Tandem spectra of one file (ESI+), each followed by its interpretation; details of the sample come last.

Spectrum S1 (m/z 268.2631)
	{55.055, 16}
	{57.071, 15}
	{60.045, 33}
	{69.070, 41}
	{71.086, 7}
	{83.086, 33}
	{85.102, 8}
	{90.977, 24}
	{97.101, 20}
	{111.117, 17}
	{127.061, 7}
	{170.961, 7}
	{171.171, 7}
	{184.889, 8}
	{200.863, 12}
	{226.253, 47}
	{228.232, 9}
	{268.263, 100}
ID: Best ion formula, uncertain: C17H34NO+. Confidence 0.88. RT = 7.1 min.
Peak formulas, by exact mass: 55.055 C4H7+; 57.071 C4H9+; 60.045 C2H6NO+; 69.070 C5H9+; 71.086 C5H11+; 83.086 C6H11+; 85.102 C6H13+; 97.101 C7H13+; 111.117 C8H15+; 226.253 C15H32N+; 228.232 C14H30NO+; 268.263 C17H34NO+ precursor

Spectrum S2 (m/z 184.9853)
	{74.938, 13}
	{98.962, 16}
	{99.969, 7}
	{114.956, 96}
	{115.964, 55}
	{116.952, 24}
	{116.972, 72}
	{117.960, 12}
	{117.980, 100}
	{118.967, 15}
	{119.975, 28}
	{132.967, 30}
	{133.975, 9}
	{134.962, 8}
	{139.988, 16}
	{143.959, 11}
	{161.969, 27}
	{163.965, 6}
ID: Reads as inorganic or metal-containing ion. This scan alone may not settle the call. Confidence 0.78. RT = 7.2 min

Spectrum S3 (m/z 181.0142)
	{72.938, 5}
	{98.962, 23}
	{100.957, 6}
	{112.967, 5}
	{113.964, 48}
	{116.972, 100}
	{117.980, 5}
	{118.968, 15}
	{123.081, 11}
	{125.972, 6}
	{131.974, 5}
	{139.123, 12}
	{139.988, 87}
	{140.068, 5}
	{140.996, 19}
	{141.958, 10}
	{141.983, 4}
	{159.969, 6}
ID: Reads as inorganic or metal-containing ion. Confidence 0.80. RT = 7.3 min

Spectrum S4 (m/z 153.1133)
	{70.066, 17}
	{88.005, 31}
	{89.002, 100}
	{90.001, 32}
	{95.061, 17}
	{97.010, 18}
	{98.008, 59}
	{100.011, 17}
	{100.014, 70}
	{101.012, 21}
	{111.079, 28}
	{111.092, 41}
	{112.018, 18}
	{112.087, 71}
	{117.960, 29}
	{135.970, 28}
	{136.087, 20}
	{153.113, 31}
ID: Best ion formula, uncertain: C7H13N4+. Much of the strong signal is not assigned to this ion. RT = 7.3 min

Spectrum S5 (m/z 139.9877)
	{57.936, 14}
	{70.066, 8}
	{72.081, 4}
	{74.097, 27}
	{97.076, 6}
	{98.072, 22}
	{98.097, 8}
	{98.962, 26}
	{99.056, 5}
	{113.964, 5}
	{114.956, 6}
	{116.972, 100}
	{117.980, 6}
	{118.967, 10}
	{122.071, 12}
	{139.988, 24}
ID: Reads as inorganic or metal-containing ion. Confidence 0.80. RT = 7.3 min

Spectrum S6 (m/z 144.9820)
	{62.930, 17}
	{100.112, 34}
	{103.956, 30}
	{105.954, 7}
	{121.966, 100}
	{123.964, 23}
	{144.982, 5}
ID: Reads as inorganic or metal-containing ion. Confidence 0.80. RT = 7.3 min

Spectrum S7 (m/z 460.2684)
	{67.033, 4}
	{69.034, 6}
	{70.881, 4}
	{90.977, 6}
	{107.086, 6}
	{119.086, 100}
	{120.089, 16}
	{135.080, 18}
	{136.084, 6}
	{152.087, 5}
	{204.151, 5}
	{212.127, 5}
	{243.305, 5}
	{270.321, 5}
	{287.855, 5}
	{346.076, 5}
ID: Best ion formula, uncertain: C26H38NO6+. This scan alone may not settle the call. Confidence 0.70. RT = 7.1 min.
Peak formulas, by exact mass: 69.034 C4H5O+; 107.086 C8H11+; 119.086 C9H11+; 135.080 C9H11O+

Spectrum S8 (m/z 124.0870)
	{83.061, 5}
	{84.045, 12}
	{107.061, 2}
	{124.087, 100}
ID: Ion formula C6H10N3+; adduct and structure open. RT = 7.2 min

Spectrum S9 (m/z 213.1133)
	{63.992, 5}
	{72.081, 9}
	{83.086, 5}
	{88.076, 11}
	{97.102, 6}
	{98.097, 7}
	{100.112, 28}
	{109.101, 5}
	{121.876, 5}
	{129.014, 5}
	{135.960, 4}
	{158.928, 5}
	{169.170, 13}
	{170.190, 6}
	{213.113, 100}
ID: Best ion formula, uncertain: C12H13N4+. Another ion of the same compound would help confirm this. RT = 7.1 min

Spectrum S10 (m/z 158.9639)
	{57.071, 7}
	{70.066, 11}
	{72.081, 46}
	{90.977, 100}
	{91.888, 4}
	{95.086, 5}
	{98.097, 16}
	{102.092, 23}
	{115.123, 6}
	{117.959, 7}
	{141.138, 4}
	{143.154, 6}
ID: Reads as inorganic or metal-containing ion. This scan alone may not settle the call. Confidence 0.78. RT = 7.1 min

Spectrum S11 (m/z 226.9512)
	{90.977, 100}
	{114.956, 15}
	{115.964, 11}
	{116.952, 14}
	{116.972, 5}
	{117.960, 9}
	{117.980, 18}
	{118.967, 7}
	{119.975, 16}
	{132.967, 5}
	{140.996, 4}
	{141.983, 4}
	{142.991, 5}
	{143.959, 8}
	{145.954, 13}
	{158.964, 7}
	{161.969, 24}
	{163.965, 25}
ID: Reads as inorganic or metal-containing ion. Confidence 0.80. RT = 7.3 min

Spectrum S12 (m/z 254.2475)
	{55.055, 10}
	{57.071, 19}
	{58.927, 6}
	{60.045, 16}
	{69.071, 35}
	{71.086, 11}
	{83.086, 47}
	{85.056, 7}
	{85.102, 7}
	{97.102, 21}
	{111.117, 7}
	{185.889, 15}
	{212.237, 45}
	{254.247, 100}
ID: Likely formula C16H31NO ([M+H]+, ion C16H32NO+). Confidence 0.80. RT = 7.2 min.
Peak formulas, by exact mass: 55.055 C4H7+; 57.071 C4H9+; 60.045 C2H6NO+; 69.071 C5H9+; 71.086 C5H11+; 83.086 C6H11+; 85.102 C6H13+; 97.102 C7H13+; 111.117 C8H15+; 212.237 C14H30N+; 254.247 C16H32NO+ precursor

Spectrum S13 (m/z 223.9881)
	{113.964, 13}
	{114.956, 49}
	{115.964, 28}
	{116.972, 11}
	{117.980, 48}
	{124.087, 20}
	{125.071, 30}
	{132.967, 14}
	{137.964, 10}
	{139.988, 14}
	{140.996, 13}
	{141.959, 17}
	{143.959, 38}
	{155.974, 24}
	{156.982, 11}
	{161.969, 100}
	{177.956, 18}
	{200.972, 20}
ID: Reads as inorganic or metal-containing ion. Confidence 0.80. RT = 7.2 min

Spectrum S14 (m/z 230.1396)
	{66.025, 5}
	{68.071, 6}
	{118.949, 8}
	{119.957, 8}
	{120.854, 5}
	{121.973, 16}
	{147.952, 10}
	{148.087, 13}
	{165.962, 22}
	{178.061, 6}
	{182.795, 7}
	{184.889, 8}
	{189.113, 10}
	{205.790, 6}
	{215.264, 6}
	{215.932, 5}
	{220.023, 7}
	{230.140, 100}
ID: Best ion formula, uncertain: C12H16N5+. This scan alone may not settle the call. RT = 7.4 min

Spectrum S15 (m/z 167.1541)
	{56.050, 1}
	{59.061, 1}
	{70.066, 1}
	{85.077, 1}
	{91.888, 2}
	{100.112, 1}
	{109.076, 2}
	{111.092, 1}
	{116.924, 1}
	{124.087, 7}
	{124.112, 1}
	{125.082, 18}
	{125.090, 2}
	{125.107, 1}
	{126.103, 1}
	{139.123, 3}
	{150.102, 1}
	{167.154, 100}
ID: Best ion formula, uncertain: C10H19N2+. This scan alone may not settle the call. RT = 7.4 min

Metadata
Species: Homo sapiens
Acquired on: Q Exactive
Study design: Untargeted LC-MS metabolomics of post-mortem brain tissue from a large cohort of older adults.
Sample metadata: material: brain tissue
Data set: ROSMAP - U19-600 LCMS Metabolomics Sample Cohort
Keywords: brain
Accession: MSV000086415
